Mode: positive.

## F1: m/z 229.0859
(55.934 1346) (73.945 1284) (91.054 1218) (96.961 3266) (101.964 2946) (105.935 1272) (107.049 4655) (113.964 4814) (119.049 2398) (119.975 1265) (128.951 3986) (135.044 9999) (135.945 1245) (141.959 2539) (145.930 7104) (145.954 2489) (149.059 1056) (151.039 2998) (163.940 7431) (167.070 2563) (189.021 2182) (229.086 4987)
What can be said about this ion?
Precursor loses C6H6 to 151.039. C14H13O3+; most likely C14H12O3 as [M+H]+. No structure assigned. Much of the strong signal is not assigned to this ion. Elutes at 390 s.

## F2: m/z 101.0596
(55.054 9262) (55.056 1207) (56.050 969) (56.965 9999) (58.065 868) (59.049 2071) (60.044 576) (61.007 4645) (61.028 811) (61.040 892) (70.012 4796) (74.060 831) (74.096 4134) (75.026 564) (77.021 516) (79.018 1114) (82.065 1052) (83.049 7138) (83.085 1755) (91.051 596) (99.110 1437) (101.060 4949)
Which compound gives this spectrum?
Precursor loses H2O to 83.049, C2H2O to 59.049, CH2O2 to 55.054. Ion formula C5H9O2+; adduct and structure open. May be an in-source fragment. Elutes at 391 s.

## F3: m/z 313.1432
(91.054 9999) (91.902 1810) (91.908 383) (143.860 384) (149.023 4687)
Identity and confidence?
[M+H]+ of C19H20O4; probably Benzyl butyl phthalate, CCCCOC(=O)c1ccccc1C(=O)OCc1ccccc1 or a near isomer. Likely class: Benzene and substituted derivatives. Elutes at 392 s.
Chance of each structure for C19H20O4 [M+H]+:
  Benzyl butyl phthalate, CCCCOC(=O)c1ccccc1C(=O)OCc1ccccc1, p=0.28
  1-O-benzyl 2-O-(2-methylpropyl) benzene-1,2-dicarboxylate, CC(C)COC(=O)c1ccccc1C(=O)OCc1ccccc1, p=0.03
  other, p=0.69

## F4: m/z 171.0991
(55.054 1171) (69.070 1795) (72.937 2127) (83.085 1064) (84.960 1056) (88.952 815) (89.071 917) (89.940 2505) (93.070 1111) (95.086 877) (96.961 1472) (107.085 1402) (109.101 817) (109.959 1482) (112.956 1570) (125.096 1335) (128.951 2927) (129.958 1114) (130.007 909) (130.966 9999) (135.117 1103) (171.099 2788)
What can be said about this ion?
Ion formula C7H16NaO3+; adduct and structure open. This ion alone may not settle the call. Much of the strong signal is not assigned to this ion. Elutes at 394 s.

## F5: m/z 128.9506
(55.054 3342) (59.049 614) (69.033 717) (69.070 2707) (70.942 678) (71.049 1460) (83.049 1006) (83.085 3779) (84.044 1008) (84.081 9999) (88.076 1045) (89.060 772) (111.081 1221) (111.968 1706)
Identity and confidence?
Unassigned. Elutes at 395 s.

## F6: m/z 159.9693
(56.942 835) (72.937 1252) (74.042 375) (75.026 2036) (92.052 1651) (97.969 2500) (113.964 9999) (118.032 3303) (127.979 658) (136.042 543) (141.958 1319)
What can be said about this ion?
Reads as inorganic or metal-containing ion. Elutes at 395 s.

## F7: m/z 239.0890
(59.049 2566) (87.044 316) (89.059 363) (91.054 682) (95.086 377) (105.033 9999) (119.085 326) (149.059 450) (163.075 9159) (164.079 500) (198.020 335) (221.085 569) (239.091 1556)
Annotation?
Tentatively Lactone G (AA-DEG), O=C1CCCCC(=O)OCCOCCO1 (C10H16O5, [M+Na]+). This ion alone may not settle the call. Elutes at 395 s.

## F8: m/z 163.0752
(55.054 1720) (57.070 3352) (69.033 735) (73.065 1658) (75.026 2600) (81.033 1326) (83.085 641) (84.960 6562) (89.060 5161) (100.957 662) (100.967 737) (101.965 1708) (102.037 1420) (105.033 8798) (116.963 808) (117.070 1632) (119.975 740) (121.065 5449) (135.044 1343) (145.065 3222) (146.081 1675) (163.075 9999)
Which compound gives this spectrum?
Precursor loses H2O to 145.065, C2H4 to 135.044, C2H2O to 121.065, CH2O2 to 117.070. Ion formula C10H11O2+; adduct and structure open. May be an in-source fragment. Elutes at 396 s.

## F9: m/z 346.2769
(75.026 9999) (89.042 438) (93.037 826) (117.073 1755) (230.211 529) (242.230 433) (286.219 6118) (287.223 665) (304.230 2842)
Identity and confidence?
Precursor loses C3H6 to 304.230. Tentative formulas, best first: C19H40NO2S+ 0.75. The first would be C19H39NO2S as [M+H]+. Elutes at 396 s.

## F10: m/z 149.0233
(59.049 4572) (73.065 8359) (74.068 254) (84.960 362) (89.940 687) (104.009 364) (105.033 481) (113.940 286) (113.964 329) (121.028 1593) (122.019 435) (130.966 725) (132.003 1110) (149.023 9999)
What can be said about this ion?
Precursor loses CO to 121.028. Best ion formula, uncertain: C8H5O3+. May be an in-source fragment. Much of the strong signal is not assigned to this ion. Elutes at 396 s.

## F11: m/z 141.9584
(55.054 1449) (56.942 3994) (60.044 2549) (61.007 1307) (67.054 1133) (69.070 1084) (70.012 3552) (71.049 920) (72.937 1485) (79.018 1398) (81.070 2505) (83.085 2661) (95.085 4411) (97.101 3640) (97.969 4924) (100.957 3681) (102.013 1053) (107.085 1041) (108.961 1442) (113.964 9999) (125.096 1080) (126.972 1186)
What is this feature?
Reads as iron adduct ion (FeC3H4NO2+). Elutes at 397 s.

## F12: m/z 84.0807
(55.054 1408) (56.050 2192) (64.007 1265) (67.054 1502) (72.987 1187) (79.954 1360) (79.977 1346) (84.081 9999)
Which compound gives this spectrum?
Precursor loses NH3 to 67.054, C2H4 to 56.050. C5H10N+; most likely C5H9N as [M+H]+. No structure assigned. Elutes at 398 s.

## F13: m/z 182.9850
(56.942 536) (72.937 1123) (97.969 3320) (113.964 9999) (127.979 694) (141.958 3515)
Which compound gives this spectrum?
Reads as inorganic or metal-containing ion. Elutes at 400 s.

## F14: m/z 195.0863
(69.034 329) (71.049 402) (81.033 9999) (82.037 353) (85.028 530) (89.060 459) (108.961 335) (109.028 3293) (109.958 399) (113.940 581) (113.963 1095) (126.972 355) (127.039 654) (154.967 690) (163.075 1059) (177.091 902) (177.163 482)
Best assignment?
Tentatively Quebrachitol, COC1C(O)C(O)C(O)C(O)C1O or a related isomer (C7H14O6, [M+H]+). Likely class: Organooxygen compounds. Elutes at 400 s.
Chance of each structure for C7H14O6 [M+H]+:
  Quebrachitol, COC1C(O)C(O)C(O)C(O)C1O, p=0.21
  other, p=0.79

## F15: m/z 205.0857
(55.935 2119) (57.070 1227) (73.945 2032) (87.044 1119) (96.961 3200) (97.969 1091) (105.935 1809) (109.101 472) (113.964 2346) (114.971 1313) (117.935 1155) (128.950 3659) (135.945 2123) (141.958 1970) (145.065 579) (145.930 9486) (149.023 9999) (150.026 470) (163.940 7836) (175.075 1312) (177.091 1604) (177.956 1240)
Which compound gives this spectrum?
Precursor loses CO to 177.091, CH2O to 175.075, C4H8 to 149.023. Best ion formula, uncertain: C12H13O3+. Much of the strong signal is not assigned to this ion. Elutes at 401 s.

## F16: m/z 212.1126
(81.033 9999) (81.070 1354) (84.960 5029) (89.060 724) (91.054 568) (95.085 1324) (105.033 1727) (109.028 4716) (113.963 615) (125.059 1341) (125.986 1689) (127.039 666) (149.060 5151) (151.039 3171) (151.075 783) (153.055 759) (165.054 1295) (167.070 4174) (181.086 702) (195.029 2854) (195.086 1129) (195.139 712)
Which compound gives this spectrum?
Precursor loses NH3 to 195.086. [M+NH4]+ of C7H14O6; probably Quebrachitol, COC1C(O)C(O)C(O)C(O)C1O or a near isomer. Much of the strong signal is not assigned to this ion. Elutes at 402 s.

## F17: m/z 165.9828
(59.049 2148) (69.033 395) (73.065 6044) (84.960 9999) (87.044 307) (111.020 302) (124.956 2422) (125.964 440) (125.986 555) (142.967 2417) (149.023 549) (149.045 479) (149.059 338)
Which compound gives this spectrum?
Reads as inorganic or metal-containing ion. A better scan would help confirm this. Elutes at 402 s.

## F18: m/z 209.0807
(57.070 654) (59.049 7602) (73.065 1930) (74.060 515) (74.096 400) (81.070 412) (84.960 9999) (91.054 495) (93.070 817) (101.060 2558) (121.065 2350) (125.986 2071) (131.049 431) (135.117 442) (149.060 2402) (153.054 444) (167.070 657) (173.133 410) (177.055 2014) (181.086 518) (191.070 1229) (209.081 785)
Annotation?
Precursor loses H2O to 191.070, CH4O to 177.055, C2H4O2 to 149.060. Ion formula C11H13O4+; adduct and structure open. Elutes at 402 s.
Chance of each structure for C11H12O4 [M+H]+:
  Sinapaldehyde, COc1cc(C=CC=O)cc(OC)c1O, p=0.19
  Methyl ferulate, COC(=O)C=Cc1ccc(O)c(OC)c1, p=0.06
  other, p=0.75

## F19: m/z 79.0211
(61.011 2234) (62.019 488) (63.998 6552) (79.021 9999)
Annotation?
Precursor loses H2O to 61.011. C2H6OS, seen as [M+H]+; assigned to Dimethyl sulfoxide, C[S+](C)[O-]. Elutes at 402 s.
Chance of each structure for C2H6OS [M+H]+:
  Dimethyl sulfoxide, C[S+](C)[O-], p=0.90
  other, p=0.10

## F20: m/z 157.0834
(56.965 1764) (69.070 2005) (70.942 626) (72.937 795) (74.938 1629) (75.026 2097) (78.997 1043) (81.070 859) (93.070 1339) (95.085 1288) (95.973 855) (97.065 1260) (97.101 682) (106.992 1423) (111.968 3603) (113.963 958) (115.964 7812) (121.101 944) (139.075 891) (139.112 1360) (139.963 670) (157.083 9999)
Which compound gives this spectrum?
Ion formula C6H14NaO3+; adduct and structure open. This ion alone may not settle the call. Much of the strong signal is not assigned to this ion. Elutes at 403 s.

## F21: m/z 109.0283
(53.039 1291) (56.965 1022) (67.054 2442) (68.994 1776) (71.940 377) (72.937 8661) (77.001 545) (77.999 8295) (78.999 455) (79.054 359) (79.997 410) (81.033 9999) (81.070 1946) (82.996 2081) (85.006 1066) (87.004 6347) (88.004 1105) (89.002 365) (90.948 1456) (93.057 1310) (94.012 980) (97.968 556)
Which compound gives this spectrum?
Precursor loses CO to 81.033. Ion formula C6H5O2+; adduct and structure open. May be an in-source fragment. Much of the strong signal is not assigned to this ion. Elutes at 405 s.

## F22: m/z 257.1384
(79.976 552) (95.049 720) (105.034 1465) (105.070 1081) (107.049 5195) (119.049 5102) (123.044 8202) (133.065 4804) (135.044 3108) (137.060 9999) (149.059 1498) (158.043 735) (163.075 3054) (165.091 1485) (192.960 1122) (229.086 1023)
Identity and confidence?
Best ion formula, uncertain: C13H21O5+. Elutes at 405 s.
Chance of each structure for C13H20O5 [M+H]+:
  2-[4-(3-Hydroxypropyl)-2-methoxyphenoxy]-1,3-propanediol, COc1cc(CCCO)ccc1OC(CO)CO, p=0.11
  1-methoxy-1-(2,4,5-trimethoxyphenyl)propan-2-ol, COc1cc(OC)c(C(OC)C(C)O)cc1OC, p=0.06
  other, p=0.83

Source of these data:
Organisms in the study include: Aspergillaceae sp., Meruliaceae sp.
Acquired on: Q Exactive Plus
Material: unwetted wood shavings
Extract: 50/50 methanol/water
Title: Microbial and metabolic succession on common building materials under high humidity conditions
Keywords: metabolomics, built environment, wood
